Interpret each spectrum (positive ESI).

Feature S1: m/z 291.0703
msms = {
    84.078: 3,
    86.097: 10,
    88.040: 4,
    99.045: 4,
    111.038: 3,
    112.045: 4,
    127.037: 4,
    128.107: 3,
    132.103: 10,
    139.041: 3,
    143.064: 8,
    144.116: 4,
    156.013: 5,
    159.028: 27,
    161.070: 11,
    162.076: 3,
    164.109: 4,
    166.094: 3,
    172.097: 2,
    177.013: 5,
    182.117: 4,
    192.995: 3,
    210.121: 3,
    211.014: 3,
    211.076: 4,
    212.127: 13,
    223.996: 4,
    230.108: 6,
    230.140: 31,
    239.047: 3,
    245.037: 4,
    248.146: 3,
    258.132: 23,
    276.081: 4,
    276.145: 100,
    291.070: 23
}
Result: Tentative composition C10H12N4NaO5+. Much of the strong signal is not assigned to this ion. RT 49 s.

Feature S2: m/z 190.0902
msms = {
    86.097: (7, "C5H12N+"),
    86.988: 4,
    87.097: 2,
    101.041: (30, "C5H9S+"),
    125.995: 5,
    127.124: 2,
    144.078: 4,
    162.056: 15,
    163.060: 3,
    165.973: 3,
    170.959: 3,
    173.009: 3,
    173.064: (28, "C8H13O2S+"),
    175.984: 4,
    179.020: 3,
    190.089: (100, "C8H16NO2S+ precursor")
}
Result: Ion C8H16NO2S+, likely [M+H]+ of C8H15NO2S; structure open. Confidence 0.81. RT 185 s.

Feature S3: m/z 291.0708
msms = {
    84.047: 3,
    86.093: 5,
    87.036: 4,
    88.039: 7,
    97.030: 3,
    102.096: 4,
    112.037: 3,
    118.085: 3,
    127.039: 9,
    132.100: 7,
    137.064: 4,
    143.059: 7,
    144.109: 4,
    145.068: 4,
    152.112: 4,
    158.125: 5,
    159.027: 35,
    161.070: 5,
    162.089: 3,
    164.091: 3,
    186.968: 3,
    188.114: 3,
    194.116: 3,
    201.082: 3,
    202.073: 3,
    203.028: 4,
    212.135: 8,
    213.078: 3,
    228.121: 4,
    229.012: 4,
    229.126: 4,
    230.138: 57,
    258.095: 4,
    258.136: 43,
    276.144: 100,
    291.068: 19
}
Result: Tentative composition C10H12N4NaO5+. Much of the strong signal is not assigned to this ion. RT 47 s.

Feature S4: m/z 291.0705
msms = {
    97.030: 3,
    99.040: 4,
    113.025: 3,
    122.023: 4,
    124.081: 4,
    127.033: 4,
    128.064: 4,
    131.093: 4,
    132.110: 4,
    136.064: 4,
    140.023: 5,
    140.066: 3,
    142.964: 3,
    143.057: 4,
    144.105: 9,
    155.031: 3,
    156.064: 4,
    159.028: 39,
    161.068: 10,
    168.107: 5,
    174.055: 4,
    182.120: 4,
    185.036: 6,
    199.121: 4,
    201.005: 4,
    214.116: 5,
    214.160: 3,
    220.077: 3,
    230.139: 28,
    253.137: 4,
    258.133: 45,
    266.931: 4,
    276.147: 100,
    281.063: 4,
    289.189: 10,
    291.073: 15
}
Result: Tentative composition C10H12N4NaO5+. A better scan would help confirm this. Much of the strong signal is not assigned to this ion. RT 44 s.

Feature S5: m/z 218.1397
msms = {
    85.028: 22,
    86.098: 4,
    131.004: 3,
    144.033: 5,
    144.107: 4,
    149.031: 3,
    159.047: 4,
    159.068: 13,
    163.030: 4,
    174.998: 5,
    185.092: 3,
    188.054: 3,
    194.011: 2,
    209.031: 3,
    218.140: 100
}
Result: The ion is C10H20NO4+. RT 43 s.

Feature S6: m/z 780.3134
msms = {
    97.030: 3,
    163.065: 4,
    170.122: 4,
    174.113: (5, "C8H16NO3+"),
    176.108: 4,
    194.120: (6, "C11H16NO2+"),
    210.091: 3,
    210.114: (17, "C11H16NO3+"),
    230.139: (15, "C11H20NO4+"),
    231.144: 5,
    258.142: 16,
    258.981: 3,
    266.335: 3,
    276.145: (100, "C12H22NO6+"),
    277.148: 16,
    279.105: 4,
    295.169: 3,
    318.164: 6,
    349.150: 3,
    392.197: 4,
    418.832: 3,
    438.198: (19, "C18H32NO11+"),
    439.202: 5,
    456.218: 4,
    498.912: 3,
    515.985: 3,
    531.016: 3,
    575.579: 4,
    581.190: 4,
    600.252: (9, "C24H42NO16+"),
    613.210: 4,
    716.292: 4,
    762.233: 3,
    762.309: (18, "C30H52NO21+"),
    763.303: 6,
    780.313: (63, "C30H54NO22+ precursor")
}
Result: Ion C30H54NO22+, likely [M+H]+ of C30H53NO22; structure open. A better scan would help confirm this. Confidence 0.82. RT 122 s.

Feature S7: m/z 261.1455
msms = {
    84.045: (15, "C4H6NO+"),
    86.096: (30, "C5H12N+"),
    87.097: 5,
    110.077: 4,
    112.076: (2, "C6H10NO+"),
    116.076: 3,
    120.081: 2,
    130.050: (14, "C5H8NO3+"),
    132.104: (54, "C6H14NO2+"),
    133.106: 3,
    140.104: 2,
    142.047: 3,
    145.002: 2,
    148.064: 3,
    150.062: 2,
    152.104: 3,
    159.094: 2,
    162.016: 2,
    162.111: 2,
    165.006: 2,
    167.029: 3,
    192.977: 2,
    196.110: 3,
    198.005: 2,
    198.112: 19,
    206.043: 3,
    206.977: 2,
    207.775: 2,
    209.033: 4,
    236.055: 2,
    238.998: 2,
    243.131: 3,
    244.118: (13, "C11H18NO5+"),
    245.126: 5,
    248.171: 3,
    261.145: (100, "C11H21N2O5+ precursor")
}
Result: Tentatively gamma-Glutamylleucine, CC(C)CC(NC(=O)CCC(N)C(=O)O)C(=O)O or a related isomer (C11H20N2O5, [M+H]+). Class: Carboxylic acids and derivatives. Confidence 0.64. RT 159 s.
Ranked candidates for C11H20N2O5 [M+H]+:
gamma-Glutamylleucine, CC(C)CC(NC(=O)CCC(N)C(=O)O)C(=O)O (0.45)
gamma-Glu-Ile, CCC(C)C(NC(=O)CCC(N)C(=O)O)C(=O)O (0.21)
2-[[(4S)-4-amino-4-carboxybutanoyl]amino]hexanoic acid, CCCCC(NC(=O)CCC(N)C(=O)O)C(=O)O (0.04)
none of these (0.30)

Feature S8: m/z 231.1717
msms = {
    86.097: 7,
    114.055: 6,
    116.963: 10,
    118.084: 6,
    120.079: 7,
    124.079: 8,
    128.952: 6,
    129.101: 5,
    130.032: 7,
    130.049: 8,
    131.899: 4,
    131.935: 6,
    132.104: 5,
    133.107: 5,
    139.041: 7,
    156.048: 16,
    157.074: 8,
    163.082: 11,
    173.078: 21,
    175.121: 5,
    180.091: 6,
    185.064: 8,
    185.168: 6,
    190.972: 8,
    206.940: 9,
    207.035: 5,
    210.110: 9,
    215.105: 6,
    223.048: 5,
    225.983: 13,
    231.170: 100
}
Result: Precursor loses CH2O2 to 185.168. Small ions: 114.055 C5H8NO2+, 86.097 C5H12N+. RT 164 s.

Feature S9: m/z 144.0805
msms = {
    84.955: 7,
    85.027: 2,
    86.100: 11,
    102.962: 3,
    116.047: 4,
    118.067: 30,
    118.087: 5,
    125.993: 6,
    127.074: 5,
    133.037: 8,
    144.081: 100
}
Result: Tentative composition C10H10N+. A better scan would help confirm this. RT 149 s.

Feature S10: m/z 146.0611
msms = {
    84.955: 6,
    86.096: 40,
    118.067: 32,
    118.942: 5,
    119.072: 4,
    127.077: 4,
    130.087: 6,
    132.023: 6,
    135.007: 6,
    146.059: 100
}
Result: The ion is C9H8NO+. A better scan would help confirm this. RT 144 s.

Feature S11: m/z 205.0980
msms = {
    117.062: 5,
    136.952: 6,
    142.035: 4,
    143.071: 7,
    144.079: 4,
    144.987: 5,
    146.031: 9,
    146.058: 34,
    147.034: 4,
    147.059: 5,
    158.063: 7,
    168.023: 5,
    170.064: 4,
    176.038: 5,
    188.071: (100, "C11H10NO2+"),
    189.067: (4, "C10H9N2O2+"),
    189.096: 5,
    205.098: (20, "C11H13N2O2+ precursor")
}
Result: [M+H]+ of C11H12N2O2, probably Tryptophan, NC(Cc1c[nH]c2ccccc12)C(=O)O. A better scan would help confirm this. Confidence 0.79. RT 118 s.
Ranked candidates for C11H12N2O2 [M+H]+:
Tryptophan, NC(Cc1c[nH]c2ccccc12)C(=O)O (0.79)
none of these (0.21)

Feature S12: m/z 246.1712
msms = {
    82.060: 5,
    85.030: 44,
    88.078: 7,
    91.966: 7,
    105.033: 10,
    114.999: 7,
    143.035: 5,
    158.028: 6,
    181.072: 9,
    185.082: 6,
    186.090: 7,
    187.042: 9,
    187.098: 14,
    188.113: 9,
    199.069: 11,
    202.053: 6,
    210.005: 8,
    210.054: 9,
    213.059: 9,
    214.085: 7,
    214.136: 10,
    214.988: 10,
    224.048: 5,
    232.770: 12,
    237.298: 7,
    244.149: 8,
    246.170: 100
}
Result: Tentative composition C12H24NO4+. RT 171 s.

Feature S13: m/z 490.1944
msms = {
    85.028: (11, "C4H5O2+"),
    86.098: (10, "C5H12N+"),
    97.029: (8, "C5H5O2+"),
    109.028: (8, "C6H5O2+"),
    118.052: 12,
    120.081: (10, "C8H10N+"),
    144.080: 11,
    161.087: 10,
    178.089: 12,
    198.997: 8,
    217.159: (12, "C15H21O+"),
    220.081: 11,
    244.102: 16,
    258.916: 9,
    262.094: (11, "C10H16NO7+"),
    264.099: 17,
    264.125: (17, "C14H18NO4+"),
    282.137: (8, "C14H20NO5+"),
    288.259: 8,
    292.121: (15, "C15H18NO5+"),
    294.123: 9,
    301.151: (14, "C11H25O9+"),
    310.085: 8,
    310.130: (42, "C15H20NO6+"),
    311.131: 15,
    312.135: 12,
    325.274: 9,
    338.196: 10,
    344.025: 11,
    397.796: 9,
    399.098: 12,
    404.047: 9,
    444.171: 10,
    472.019: 9,
    472.184: (100, "C21H30NO11+"),
    490.187: 42
}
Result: Ion C21H32NO12+, likely [M+H]+ of C21H31NO12; structure open. A better scan would help confirm this. Confidence 0.88. RT 118 s.
Ranked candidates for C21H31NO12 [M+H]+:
O=C(O)C(Cc1ccccc1)NCC1(O)OCC(O)C(OC2OC(CO)C(O)C(O)C2O)C1O (0.30)
O=C(O)C(Cc1ccccc1)NCC1(O)OC(CO)C(OC2OC(CO)C(O)C(O)C2O)C1O (in silico) (0.04)
none of these (0.66)

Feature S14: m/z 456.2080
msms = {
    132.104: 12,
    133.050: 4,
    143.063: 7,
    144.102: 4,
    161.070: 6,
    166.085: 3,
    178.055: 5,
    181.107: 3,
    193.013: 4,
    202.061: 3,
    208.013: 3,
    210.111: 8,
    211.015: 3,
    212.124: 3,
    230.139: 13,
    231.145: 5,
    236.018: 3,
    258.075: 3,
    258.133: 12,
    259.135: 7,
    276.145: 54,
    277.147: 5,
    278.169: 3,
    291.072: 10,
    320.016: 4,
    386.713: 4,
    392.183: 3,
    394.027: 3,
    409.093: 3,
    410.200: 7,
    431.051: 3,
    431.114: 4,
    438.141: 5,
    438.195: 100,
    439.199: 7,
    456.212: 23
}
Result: Tentative composition C18H34NO12+. This spectrum alone may not be enough to confirm it. RT 67 s.

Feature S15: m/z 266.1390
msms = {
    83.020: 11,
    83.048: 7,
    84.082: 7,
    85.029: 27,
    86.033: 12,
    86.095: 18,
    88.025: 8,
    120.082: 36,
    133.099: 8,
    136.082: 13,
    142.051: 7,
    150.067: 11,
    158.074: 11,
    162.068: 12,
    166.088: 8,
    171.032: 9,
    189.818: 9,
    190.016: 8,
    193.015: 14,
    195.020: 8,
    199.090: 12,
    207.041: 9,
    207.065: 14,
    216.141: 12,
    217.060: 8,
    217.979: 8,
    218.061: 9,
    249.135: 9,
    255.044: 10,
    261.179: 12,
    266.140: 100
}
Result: Tentative composition C14H20NO4+. RT 195 s.

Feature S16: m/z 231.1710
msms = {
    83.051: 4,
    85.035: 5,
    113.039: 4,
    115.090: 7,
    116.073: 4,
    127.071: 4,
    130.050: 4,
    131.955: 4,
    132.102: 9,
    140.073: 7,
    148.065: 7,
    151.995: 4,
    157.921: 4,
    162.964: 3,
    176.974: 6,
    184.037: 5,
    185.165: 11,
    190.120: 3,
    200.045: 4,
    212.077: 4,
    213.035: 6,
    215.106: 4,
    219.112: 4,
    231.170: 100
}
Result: Tentative composition C11H23N2O3+. RT 170 s.

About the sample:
Sample origin: Mus musculus
Mass spectrometer: Bruker impact HD (Q-TOF)
Sample metadata: time: embryonic day 17.5; material: placenta
Study: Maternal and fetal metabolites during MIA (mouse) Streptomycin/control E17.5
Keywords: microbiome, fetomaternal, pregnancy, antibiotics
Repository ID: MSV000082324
